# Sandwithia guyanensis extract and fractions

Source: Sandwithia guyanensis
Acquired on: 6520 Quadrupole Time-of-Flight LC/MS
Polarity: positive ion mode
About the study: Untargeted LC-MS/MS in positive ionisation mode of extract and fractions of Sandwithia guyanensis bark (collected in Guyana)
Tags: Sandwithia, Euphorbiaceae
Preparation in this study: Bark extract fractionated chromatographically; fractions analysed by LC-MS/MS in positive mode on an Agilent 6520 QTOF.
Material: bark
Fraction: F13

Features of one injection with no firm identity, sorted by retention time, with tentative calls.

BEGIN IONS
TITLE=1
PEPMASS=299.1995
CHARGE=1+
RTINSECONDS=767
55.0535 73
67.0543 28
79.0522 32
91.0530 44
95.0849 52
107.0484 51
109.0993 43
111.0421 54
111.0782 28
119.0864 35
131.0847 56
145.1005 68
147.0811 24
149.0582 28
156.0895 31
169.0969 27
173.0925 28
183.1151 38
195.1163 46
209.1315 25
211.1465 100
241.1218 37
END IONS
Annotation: Best ion formula, uncertain: C20H27O2+.

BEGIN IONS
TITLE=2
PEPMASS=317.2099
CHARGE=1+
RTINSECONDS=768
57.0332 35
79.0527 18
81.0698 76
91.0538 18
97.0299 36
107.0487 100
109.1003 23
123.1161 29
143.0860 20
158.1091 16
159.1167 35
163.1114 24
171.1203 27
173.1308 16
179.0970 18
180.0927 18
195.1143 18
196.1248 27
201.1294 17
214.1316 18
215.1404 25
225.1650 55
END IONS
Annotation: Likely formula C20H28O3 ([M+H]+, ion C20H29O3+).
Assigned peaks: 57.0332: C3H5O+ | 81.0698: C6H9+ | 91.0538: C7H7+ | 107.0487: C7H7O+ | 109.1003: C8H13+ | 123.1161: C9H15+ | 143.0860: C11H11+ | 158.1091: C12H14+• | 159.1167: C12H15+ | 163.1114: C11H15O+ | 196.1248: C15H16+•
Chance of each structure for C20H28O3 [M+H]+: 18-hydroxyretinoate, CC(C=CC1=C(CO)CCCC1(C)C)=CC=CC(C)=CC(=O)O, p=0.15 | COC(=O)C=CC=CC1=CCC2C(C)(C)CCCC2(C)C1C=O, p=0.04 | none of these, p=0.81

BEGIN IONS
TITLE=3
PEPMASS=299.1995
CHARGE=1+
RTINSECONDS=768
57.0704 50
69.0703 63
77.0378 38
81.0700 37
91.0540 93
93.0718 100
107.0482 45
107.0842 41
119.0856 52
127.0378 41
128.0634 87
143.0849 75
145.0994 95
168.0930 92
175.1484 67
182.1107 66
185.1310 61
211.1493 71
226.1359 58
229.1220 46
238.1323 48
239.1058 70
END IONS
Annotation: Best ion formula, uncertain: C20H27O2+.
